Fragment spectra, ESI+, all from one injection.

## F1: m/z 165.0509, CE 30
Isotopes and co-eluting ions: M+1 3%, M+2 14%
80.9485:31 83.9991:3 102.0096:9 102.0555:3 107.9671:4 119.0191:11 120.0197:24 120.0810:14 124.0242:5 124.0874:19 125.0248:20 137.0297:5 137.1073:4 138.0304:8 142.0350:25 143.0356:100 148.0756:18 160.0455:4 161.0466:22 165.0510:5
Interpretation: Reads as magnesium adduct ion (MgC6H9N2O2+). A better scan would help confirm this. (p = 0.92). Eluted at 18.7 min.

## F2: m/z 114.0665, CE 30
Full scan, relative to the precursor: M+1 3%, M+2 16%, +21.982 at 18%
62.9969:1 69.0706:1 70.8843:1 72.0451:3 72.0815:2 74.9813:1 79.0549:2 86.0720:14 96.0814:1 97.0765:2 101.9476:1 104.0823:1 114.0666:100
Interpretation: [M+H]+ of C4H7N3O; a weak lead is Creatinine, CN1CC(=O)NC1=N or something close to it. Likely class: Carboxylic acids and derivatives. (p = 0.53). Eluted at 18.8 min.
Candidates, with the chance of each: Creatinine, CN1CC(=O)NC1=N as [M+H]+ (38%); Creatine, CN(CC(=O)O)C(=N)N as [M+H-H2O]+ (7%); other (55%)
Annotated peaks: 72.0451 C3H6NO+ (loss of CH2N2); 86.0720 C3H8N3+ (loss of CO); 114.0666 C4H8N3O+ precursor

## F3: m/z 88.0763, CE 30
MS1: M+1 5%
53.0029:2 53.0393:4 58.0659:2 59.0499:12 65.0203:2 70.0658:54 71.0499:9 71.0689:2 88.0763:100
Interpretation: Likely formula C4H9NO ([M+H]+, ion C4H10NO+). (p = 0.87). Eluted at 18.8 min.
Candidates for C4H9NO [M+H]+, with the chance of each: 3-aminobut-3-en-2-ol, C=C(N)C(C)O (12%); 1-aminobut-3-en-1-ol, C=CCC(N)O (4%); 2-methylazetidin-2-ol, CC1(O)CCN1 (4%); other (80%)
Annotated peaks: 53.0393 C4H5+ (loss of H2O + NH3); 59.0499 C3H7O+ (loss of CH3N); 70.0658 C4H8N+ (loss of H2O); 71.0499 C4H7O+ (loss of NH3); 88.0763 C4H10NO+ precursor

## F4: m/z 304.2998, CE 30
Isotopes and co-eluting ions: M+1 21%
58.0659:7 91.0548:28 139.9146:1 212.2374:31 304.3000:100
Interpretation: [M]+ of C21H38N; a weak lead is Benzododecinium, CCCCCCCCCCCC[N+](C)(C)Cc1ccccc1 or something close to it. Likely class: Benzene and substituted derivatives. (p = 0.52). Eluted at 18.8 min.
Candidates for C21H38N [M]+, with the chance of each: Benzododecinium, CCCCCCCCCCCC[N+](C)(C)Cc1ccccc1 (52%); other (48%)
Annotated peaks: 58.0659 C3H8N+; 91.0548 C7H7+; 212.2374 C14H30N+ (loss of C7H8); 304.3000 C21H38N+ precursor

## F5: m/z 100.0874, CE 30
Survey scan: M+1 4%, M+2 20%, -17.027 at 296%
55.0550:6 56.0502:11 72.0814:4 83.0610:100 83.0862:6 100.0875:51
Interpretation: Likely formula C4H9N3 ([M+H]+, ion C4H10N3+). (p = 0.80). Eluted at 18.8 min.
Annotated peaks: 56.0502 C3H6N+ (loss of CH4N2); 83.0610 C4H7N2+ (loss of NH3); 100.0875 C4H10N3+ precursor

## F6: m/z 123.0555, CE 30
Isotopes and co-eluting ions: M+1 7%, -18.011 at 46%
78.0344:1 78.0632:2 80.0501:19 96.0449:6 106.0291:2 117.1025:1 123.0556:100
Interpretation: Tentatively Nicotinamide, NC(=O)c1cccnc1 (C6H6N2O, [M+H]+). Likely class: Pyridines and derivatives. (p = 0.64). Eluted at 18.8 min.
Candidates for C6H6N2O [M+H]+, with the chance of each: Nicotinamide, NC(=O)c1cccnc1 (64%); other (36%)
Annotated peaks: 78.0344 C5H4N+ (loss of CH3NO); 80.0501 C5H6N+ (loss of HNCO); 96.0449 C5H6NO+ (loss of HCN); 106.0291 C6H4NO+ (loss of NH3); 123.0556 C6H7N2O+ precursor

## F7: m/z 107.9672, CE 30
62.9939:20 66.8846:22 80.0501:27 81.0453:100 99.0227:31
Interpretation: No confident match or formula. Eluted at 18.8 min.

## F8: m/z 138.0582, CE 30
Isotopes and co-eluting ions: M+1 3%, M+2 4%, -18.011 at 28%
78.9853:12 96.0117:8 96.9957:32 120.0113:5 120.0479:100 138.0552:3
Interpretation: Precursor loses H2O to 120.0479, C3H9N to 78.9853. Eluted at 18.8 min.

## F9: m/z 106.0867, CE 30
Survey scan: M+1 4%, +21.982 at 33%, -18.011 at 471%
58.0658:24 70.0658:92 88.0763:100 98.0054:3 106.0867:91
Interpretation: Likely Diethanolamine, OCCNCCO (C4H11NO2, [M+H]+). Likely class: Organonitrogen compounds. (p = 0.72). Eluted at 18.8 min.
Candidates for C4H11NO2 [M+H]+, with the chance of each: Diethanolamine, OCCNCCO (72%); other (28%)
Annotated peaks: 58.0658 C3H8N+ (loss of CH4O2); 70.0658 C4H8N+ (loss of 2 H2O); 88.0763 C4H10NO+ (loss of H2O); 106.0867 C4H12NO2+ precursor

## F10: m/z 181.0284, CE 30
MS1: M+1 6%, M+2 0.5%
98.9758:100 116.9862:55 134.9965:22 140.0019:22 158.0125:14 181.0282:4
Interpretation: Reads as calcium adduct ion (CaC6H9N2O2+). (p = 0.89). Eluted at 18.8 min.

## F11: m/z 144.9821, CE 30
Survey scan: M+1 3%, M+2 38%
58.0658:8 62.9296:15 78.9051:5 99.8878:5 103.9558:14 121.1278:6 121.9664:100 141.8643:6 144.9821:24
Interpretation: Likely inorganic or metal-containing ion. A better scan would help confirm this. (p = 0.78). Eluted at 18.8 min.

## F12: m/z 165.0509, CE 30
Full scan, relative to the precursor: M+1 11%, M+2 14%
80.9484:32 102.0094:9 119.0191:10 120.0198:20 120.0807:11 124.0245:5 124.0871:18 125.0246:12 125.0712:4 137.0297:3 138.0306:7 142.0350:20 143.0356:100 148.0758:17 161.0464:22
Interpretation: Reads as magnesium adduct ion (MgC6H9N2O2+). A better scan would help confirm this. (p = 0.92). Eluted at 18.8 min.

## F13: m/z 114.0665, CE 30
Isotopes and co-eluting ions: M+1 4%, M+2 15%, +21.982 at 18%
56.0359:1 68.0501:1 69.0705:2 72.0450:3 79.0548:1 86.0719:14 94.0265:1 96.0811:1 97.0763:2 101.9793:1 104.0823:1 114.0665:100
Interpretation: [M+H]+ of C4H7N3O; a weak lead is Creatinine, CN1CC(=O)NC1=N or something close to it. Likely class: Carboxylic acids and derivatives. (p = 0.53). Eluted at 18.8 min.
Candidates, with the chance of each: Creatinine, CN1CC(=O)NC1=N as [M+H]+ (38%); Creatine, CN(CC(=O)O)C(=N)N as [M+H-H2O]+ (7%); other (55%)
Annotated peaks: 72.0450 C3H6NO+ (loss of CH2N2); 86.0719 C3H8N3+ (loss of CO); 114.0665 C4H8N3O+ precursor

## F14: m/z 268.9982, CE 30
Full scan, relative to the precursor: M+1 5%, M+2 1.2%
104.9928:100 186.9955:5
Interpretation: Reads as salt cluster ion (C6H9O6Na4+). (p = 0.97). Eluted at 18.8 min.

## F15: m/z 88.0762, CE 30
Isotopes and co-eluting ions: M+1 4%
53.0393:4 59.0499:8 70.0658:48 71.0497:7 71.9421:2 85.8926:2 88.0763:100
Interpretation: Likely formula C4H9NO ([M+H]+, ion C4H10NO+). (p = 0.87). Eluted at 18.8 min.
Candidates for C4H9NO [M+H]+, with the chance of each: 3-aminobut-3-en-2-ol, C=C(N)C(C)O (12%); 1-aminobut-3-en-1-ol, C=CCC(N)O (4%); 2-methylazetidin-2-ol, CC1(O)CCN1 (4%); other (80%)
Annotated peaks: 53.0393 C4H5+ (loss of H2O + NH3); 59.0499 C3H7O+ (loss of CH3N); 70.0658 C4H8N+ (loss of H2O); 71.0497 C4H7O+ (loss of NH3); 88.0763 C4H10NO+ precursor

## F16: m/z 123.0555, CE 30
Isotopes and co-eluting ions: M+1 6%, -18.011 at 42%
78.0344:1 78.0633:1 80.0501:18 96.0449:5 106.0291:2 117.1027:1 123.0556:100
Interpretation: Tentatively Nicotinamide, NC(=O)c1cccnc1 (C6H6N2O, [M+H]+). Likely class: Pyridines and derivatives. (p = 0.64). Eluted at 18.8 min.
Candidates for C6H6N2O [M+H]+, with the chance of each: Nicotinamide, NC(=O)c1cccnc1 (64%); other (36%)
Annotated peaks: 78.0344 C5H4N+ (loss of CH3NO); 80.0501 C5H6N+ (loss of HNCO); 96.0449 C5H6NO+ (loss of HCN); 106.0291 C6H4NO+ (loss of NH3); 123.0556 C6H7N2O+ precursor

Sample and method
Organism: Mus musculus
MS platform: Thermo Q Exactive HF-X Orbitrap
Genotype: wild type
Extract: acetonitrile/methanol/water 4/4/2
Treatment: fed (control)
Method: HILIC positive mode
Material: Liver
Dataset: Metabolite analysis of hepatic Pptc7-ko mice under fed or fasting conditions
